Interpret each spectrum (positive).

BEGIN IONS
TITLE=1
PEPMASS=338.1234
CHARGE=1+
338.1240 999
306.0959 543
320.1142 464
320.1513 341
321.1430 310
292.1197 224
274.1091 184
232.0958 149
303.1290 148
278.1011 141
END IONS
Tentative composition C16H20NO7+. Another ion of the same compound would help confirm this. Elutes at 3.5 min.

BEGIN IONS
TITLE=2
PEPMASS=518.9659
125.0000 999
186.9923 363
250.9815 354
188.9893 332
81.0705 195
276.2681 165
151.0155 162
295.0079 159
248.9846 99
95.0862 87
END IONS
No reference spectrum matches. No formula scored well. Fragments with one fitting formula: 95.0862 C7H11+, 81.0705 C6H9+. Elutes at 8.2 min.

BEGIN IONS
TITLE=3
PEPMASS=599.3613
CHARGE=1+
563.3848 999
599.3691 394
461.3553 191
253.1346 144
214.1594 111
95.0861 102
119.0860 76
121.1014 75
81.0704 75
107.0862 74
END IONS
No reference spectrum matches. No formula scored well. Fragments with one fitting formula: 121.1014 C9H13+, 119.0860 C9H11+, 107.0862 C8H11+, 95.0861 C7H11+, 81.0704 C6H9+. Elutes at 9.3 min.

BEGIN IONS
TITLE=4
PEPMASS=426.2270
426.2268 999 C25H32NO5+ (precursor)
234.0396 328 C11H8NO5+
128.1073 326 C7H14NO+
398.2336 184 C24H32NO4+
109.1013 119 C8H13+
95.0861 114 C7H11+
309.2786 114
81.0703 89 C6H9+
93.0705 88 C7H9+
119.0856 86 C9H11+
END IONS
Tentative composition C25H32NO5+. (p = 0.81). Elutes at 10.5 min.

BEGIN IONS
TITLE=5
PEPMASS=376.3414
89.0603 999
151.0965 747 C6H15O4+
133.0861 332
333.2997 247
85.1019 86 C6H13+
107.0708 51 C4H11O3+
95.0862 35
117.0549 32
241.0471 30
224.0477 27
END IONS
Ion C21H46NO4+, likely [M+NH4]+ of C21H42O4; structure open. (p = 0.77). Elutes at 11.1 min.
Possible structures (probability): 2-[2-[2-(2-tridecoxyethoxy)ethoxy]ethoxy]ethanamine, CCCCCCCCCCCCCOCCOCCOCCOCCN as [M+H]+ 0.13; CCCCCC=CCCCCCCCCOCCOCCOCCO as [M+NH4]+ (in silico) 0.05; not listed 0.82

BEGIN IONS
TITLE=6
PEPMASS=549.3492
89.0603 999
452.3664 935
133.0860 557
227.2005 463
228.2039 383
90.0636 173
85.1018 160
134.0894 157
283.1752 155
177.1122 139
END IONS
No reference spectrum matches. No formula scored well. Fragments with one fitting formula: 133.0860 C6H13O3+, 89.0603 C4H9O2+, 85.1018 C6H13+. Elutes at 11.6 min.

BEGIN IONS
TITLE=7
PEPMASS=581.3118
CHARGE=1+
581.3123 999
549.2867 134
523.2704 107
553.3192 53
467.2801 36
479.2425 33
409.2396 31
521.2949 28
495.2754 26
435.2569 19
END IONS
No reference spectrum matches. No formula scored well. Precursor loses CO to 553.3192, CH4O to 549.2867. Elutes at 11.8 min.

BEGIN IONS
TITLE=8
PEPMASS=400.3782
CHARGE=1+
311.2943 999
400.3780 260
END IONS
Composition C24H50NO3+; not identified further. Elutes at 11.8 min.

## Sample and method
Source given for the study: environmental samples
MS platform: Q Exactive
Preparation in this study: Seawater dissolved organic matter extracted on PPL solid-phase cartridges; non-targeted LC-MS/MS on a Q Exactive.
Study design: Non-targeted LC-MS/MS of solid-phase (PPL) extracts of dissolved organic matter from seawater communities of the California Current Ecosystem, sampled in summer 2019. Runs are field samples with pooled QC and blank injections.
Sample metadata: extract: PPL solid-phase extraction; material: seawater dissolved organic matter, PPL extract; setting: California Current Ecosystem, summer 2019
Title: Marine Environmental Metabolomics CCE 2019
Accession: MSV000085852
